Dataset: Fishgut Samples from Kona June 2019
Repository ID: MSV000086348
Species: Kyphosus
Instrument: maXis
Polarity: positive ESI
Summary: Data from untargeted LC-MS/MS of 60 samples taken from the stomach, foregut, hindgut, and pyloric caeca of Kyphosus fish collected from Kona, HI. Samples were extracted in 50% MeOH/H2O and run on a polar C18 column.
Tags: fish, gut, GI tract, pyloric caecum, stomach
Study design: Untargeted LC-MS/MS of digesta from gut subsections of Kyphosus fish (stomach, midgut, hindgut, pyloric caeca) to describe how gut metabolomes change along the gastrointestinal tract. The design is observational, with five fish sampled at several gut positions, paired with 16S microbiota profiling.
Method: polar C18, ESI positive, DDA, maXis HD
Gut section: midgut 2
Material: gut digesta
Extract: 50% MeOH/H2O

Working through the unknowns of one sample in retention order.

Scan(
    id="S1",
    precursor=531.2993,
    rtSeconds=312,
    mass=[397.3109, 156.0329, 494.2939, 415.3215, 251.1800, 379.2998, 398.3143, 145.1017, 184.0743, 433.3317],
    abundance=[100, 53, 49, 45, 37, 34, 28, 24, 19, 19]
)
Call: By mass alone: 145.1017 C11H13+.

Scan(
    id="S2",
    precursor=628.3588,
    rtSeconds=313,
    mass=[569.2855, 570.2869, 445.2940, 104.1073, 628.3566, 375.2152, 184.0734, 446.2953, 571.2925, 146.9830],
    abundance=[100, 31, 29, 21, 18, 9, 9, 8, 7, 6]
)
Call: Best ion formula, uncertain: C30H56NNaO9P+. This spectrum alone may not be enough to confirm it.
Peak formulas, by exact mass: 104.1073: C5H14NO+; 146.9830: C2H5NaO4P+; 569.2855: C27H47NaO9P+ loss of C3H9N; 628.3566: C30H56NNaO9P+ precursor

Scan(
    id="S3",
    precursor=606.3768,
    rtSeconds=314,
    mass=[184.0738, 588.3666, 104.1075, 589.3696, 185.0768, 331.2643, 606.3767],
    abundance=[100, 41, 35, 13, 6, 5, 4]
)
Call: Losses from the precursor: H2O to 588.3666. By mass alone: 104.1075 C5H14NO+. Commonly read as 104.1075 (choline), though other structures fit.

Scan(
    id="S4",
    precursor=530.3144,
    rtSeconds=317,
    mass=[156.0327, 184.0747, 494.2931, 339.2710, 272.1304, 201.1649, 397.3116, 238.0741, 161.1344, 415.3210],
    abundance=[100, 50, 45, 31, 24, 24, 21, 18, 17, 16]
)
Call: Losses from the precursor: 2 H2O to 494.2931.

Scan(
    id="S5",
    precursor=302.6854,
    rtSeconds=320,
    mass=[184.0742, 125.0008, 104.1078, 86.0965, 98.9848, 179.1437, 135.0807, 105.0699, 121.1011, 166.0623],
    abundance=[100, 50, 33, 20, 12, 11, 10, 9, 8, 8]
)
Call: By mass alone: 86.0965 C5H12N+.

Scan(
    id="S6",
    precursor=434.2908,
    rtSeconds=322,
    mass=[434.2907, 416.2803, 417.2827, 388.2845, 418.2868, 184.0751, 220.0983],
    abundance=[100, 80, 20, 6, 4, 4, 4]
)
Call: Ion C25H40NO5+, likely [M+H]+ of C25H39NO5; structure open.
Peak formulas, by exact mass: 220.0983: C12H14NO3+; 388.2845: C24H38NO3+ loss of CH2O2; 416.2803: C25H38NO4+ loss of H2O; 434.2907: C25H40NO5+ precursor

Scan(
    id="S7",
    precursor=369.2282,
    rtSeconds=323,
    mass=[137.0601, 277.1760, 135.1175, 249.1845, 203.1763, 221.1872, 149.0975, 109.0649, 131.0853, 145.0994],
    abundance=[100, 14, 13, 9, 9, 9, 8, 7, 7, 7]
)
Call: Best ion formula, uncertain: C20H33O6+.
Peak formulas, by exact mass: 109.0649: C7H9O+; 131.0853: C10H11+; 135.1175: C10H15+; 137.0601: C8H9O2+; 149.0975: C10H13O+; 249.1845: C16H25O2+ loss of C4H8O4
Ranked candidates for C20H32O6 [M+H]+: 23% 1,4-di-O-acetyl hygrophorone E10, CCCCCCCCCCC(=O)C1(O)C(OC(C)=O)C=CC1OC(C)=O; 77% something else

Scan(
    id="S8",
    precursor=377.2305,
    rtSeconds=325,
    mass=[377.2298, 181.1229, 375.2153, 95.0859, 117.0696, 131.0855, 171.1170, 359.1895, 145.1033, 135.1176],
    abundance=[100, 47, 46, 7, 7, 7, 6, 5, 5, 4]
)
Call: Ion C20H34NaO5+, likely [M+Na]+ of C20H34O5; structure open. This scan alone may not settle the call.
Peak formulas, by exact mass: 95.0859: C7H11+; 117.0696: C9H9+; 131.0855: C10H11+; 135.1176: C10H15+; 171.1170: C13H15+; 181.1229: C11H17O2+ loss of C9H17NaO3; 377.2298: C20H34NaO5+ precursor
Ranked candidates for C20H34O5 [M+Na]+: 27% dinoprost, CCCCCC(O)C=CC1C(O)CC(O)C1CC=CCCCC(=O)O; 3% 6-beta-Prostaglandin I1, CCCCCC(O)C=CC1C(O)CC2OC(CCCCC(=O)O)CC21; 3% alprostadil, CCCCCC(O)C=CC1C(O)CC(=O)C1CCCCCCC(=O)O; 3% PGD1, CCCCCC(O)C=CC1C(=O)CC(O)C1CCCCCCC(=O)O; 64% something else
